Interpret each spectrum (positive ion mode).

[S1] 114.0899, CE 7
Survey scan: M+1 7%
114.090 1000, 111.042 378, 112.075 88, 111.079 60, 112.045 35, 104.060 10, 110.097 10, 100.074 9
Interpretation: Tentative composition C6H12NO+. Possibly formed in the source. It comes off at 0.9 min.

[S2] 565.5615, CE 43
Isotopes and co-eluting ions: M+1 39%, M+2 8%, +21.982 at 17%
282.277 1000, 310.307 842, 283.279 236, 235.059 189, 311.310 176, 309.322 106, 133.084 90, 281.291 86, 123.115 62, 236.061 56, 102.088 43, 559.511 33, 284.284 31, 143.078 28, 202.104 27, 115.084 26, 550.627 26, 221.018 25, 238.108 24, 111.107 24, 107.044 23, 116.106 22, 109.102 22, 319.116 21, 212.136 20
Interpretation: [M+H]+ of C36H72N2O2; a weak lead is N-[2-(hexadecanoylamino)ethyl]octadecanamide, CCCCCCCCCCCCCCCCCC(=O)NCCNC(=O)CCCCCCCCCCCCCCC or something close to it. Likely class: Fatty Acyls. It comes off at 0.9 min.
Assigned peaks: 310.307 C20H40NO+; 309.322 C20H41N2+; 282.277 C18H36NO+; 123.115 C9H15+
Chance of each structure for C36H72N2O2 [M+H]+: N-[2-(hexadecanoylamino)ethyl]octadecanamide, CCCCCCCCCCCCCCCCCC(=O)NCCNC(=O)CCCCCCCCCCCCCCC 65%; none of these 35%

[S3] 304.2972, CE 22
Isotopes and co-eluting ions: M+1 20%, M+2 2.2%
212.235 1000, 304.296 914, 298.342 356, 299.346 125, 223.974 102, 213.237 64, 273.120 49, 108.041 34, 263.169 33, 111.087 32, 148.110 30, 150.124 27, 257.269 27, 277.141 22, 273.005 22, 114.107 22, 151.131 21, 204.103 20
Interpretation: [M]+ of C21H38N; a weak lead is Benzododecinium, CCCCCCCCCCCC[N+](C)(C)Cc1ccccc1 or something close to it. Likely class: Benzene and substituted derivatives. It comes off at 0.9 min.
Assigned peaks: 304.296 C21H38N+ (precursor); 212.235 C14H30N+ (C7H8 lost)
Chance of each structure for C21H38N [M]+: Benzododecinium, CCCCCCCCCCCC[N+](C)(C)Cc1ccccc1 58%; none of these 42%

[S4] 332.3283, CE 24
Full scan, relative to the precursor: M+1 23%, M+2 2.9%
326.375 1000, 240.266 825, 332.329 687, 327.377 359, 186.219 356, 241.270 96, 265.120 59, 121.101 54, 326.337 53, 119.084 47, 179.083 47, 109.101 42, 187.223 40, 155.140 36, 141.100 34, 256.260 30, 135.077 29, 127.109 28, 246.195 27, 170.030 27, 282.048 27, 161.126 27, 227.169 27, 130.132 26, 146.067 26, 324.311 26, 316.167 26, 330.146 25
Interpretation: Ion formula C23H42N+; adduct and structure open. It comes off at 0.9 min.

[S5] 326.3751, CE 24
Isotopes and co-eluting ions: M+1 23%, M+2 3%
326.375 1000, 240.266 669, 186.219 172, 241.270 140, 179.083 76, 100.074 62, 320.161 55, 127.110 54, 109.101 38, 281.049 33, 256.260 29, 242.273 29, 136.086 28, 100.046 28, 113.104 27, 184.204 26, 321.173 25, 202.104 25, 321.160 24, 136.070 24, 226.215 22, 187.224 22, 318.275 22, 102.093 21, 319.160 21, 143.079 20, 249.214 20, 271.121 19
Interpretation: Tentative composition C22H48N+. Likely class: Organonitrogen compounds. It comes off at 0.9 min.
Assigned peaks: 326.375 C22H48N+ (precursor); 240.266 C16H34N+ (C6H14 lost); 186.219 C12H28N+
Chance of each structure for C22H48N [M]+: Didecyl-dimethylammonium, CCCCCCCCCC[N+](C)(C)CCCCCCCCCC 13%; butyl(trihexyl)azanium, CCCCCC[N+](CCCC)(CCCCCC)CCCCCC 4%; none of these 83%

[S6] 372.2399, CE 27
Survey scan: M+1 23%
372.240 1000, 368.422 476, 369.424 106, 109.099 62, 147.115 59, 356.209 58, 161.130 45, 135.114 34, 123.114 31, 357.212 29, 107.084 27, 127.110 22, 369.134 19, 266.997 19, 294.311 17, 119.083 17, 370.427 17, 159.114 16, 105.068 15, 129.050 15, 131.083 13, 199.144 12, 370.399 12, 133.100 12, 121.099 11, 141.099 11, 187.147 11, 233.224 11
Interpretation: Ion formula C25H30N3+; adduct and structure open. A better scan would help confirm this. It comes off at 1.0 min.

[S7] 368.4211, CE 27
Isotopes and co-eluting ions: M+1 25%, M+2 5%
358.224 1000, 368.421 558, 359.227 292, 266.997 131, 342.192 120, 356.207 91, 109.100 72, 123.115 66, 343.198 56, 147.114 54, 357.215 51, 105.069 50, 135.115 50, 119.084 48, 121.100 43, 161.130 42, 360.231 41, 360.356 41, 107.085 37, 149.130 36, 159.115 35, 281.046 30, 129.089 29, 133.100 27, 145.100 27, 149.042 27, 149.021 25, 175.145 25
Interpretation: Ion formula C25H54N+; adduct and structure open. A better scan would help confirm this. Much of the strong signal is not assigned to this ion. It comes off at 1.0 min.

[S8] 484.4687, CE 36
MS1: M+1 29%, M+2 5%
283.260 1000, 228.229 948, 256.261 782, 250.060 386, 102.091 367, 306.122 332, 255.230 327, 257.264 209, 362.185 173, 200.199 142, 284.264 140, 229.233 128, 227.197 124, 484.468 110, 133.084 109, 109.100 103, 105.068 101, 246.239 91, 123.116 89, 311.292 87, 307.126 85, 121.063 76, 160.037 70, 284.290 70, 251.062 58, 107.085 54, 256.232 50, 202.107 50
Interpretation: Tentative composition C30H62NO3+. It comes off at 1.0 min.
Assigned peaks: 484.468 C30H62NO3+ (precursor); 311.292 C20H39O2+; 283.260 C18H35O2+; 256.261 C16H34NO+; 255.230 C16H31O2+; 228.229 C14H30NO+; 200.199 C12H26NO+; 123.116 C9H15+; 121.063 C8H9O+; 109.100 C8H13+; 107.085 C8H11+; 105.068 C8H9+; 102.091 C5H12NO+

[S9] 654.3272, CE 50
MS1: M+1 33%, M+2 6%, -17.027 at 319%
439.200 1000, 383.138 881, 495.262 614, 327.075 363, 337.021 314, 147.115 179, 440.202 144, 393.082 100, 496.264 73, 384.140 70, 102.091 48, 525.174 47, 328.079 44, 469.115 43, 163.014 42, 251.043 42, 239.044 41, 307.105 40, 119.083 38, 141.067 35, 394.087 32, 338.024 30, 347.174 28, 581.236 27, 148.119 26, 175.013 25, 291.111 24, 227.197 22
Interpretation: Tentative composition C33H54NO8P2+. Another ion of the same compound would help confirm this. It comes off at 1.0 min.
Assigned peaks: 525.174 C25H35O8P2+; 469.115 C21H27O8P2+; 439.200 C22H35NO4P2+•; 393.082 C15H23O8P2+; 383.138 C18H27NO4P2+•; 337.021 C11H15O8P2+; 327.075 C18H16O4P+; 307.105 C9H25O7P2+; 239.044 C11H12O4P+; 163.014 C5H8O4P+; 147.115 C11H15+

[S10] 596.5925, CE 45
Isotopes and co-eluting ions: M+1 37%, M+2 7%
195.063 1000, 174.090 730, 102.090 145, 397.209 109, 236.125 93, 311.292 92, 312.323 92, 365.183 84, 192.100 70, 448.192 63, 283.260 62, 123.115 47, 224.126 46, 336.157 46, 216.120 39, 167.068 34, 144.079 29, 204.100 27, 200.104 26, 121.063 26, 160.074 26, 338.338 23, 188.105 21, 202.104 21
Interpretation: Tentative composition C38H78NO3+. This spectrum alone may not be enough to confirm it. Much of the strong signal is not assigned to this ion. It comes off at 1.0 min.

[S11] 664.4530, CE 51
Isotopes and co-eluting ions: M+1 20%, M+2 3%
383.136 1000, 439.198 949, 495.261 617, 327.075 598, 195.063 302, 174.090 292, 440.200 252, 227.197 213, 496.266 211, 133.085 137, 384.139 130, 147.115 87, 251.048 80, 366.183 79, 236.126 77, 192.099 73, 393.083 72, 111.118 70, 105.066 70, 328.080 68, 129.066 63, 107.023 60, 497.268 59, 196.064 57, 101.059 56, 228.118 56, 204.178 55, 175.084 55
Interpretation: [M+H]+ of C42H63O4P, probably Tris(2,4-di-tert-butylphenyl)phosphate, CC(C)(C)c1ccc(OP(=O)(Oc2ccc(C(C)(C)C)cc2C(C)(C)C)Oc2ccc(C(C)(C)C)cc2C(C)(C)C)c(C(C)(C)C)c1. What was isolated is the M+1 isotope of that ion. It comes off at 1.0 min.

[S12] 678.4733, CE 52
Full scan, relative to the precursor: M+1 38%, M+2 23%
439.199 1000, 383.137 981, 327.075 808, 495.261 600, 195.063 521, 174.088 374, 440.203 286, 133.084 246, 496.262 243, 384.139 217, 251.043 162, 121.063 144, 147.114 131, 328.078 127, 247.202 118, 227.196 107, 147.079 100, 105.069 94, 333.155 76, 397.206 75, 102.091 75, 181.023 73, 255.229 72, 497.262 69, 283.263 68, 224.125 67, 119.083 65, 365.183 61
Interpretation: Fragments with one fitting formula: 105.069 C8H9+, 102.091 C5H12NO+. It comes off at 1.0 min.

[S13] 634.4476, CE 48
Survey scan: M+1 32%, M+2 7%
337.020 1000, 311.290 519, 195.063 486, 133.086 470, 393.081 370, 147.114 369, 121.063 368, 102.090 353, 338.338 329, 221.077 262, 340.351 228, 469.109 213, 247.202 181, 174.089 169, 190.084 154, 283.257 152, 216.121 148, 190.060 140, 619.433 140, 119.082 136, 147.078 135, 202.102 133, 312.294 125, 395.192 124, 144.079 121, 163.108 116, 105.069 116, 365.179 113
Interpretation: Tentative composition C33H64NO10+. It comes off at 1.1 min.

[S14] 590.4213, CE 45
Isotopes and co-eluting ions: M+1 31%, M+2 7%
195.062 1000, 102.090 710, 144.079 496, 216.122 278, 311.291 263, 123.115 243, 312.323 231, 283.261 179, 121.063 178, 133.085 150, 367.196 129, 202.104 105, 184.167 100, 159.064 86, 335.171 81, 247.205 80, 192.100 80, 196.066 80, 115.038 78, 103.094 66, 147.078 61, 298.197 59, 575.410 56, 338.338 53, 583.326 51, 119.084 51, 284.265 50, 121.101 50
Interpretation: Fragments with one fitting formula: 123.115 C9H15+, 119.084 C9H11+, 115.038 C5H7O3+. It comes off at 1.1 min.

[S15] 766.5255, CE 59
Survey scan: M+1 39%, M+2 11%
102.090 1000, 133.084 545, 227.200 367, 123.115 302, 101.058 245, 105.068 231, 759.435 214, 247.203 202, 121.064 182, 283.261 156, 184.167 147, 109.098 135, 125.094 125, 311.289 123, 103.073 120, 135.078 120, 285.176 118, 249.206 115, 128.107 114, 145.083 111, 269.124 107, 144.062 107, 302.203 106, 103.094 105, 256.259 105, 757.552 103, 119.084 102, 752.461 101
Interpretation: Fragments with one fitting formula: 128.107 C7H14NO+, 123.115 C9H15+, 119.084 C9H11+, 105.068 C8H9+. It comes off at 1.1 min.

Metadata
Sample origin: Homo sapiens
Instrument: Agilent 6550 QTOF
Material: follicular fluid
Method: HILIC positive mode
This injection: sample source: Follicular fluid; fertility status: Control
Data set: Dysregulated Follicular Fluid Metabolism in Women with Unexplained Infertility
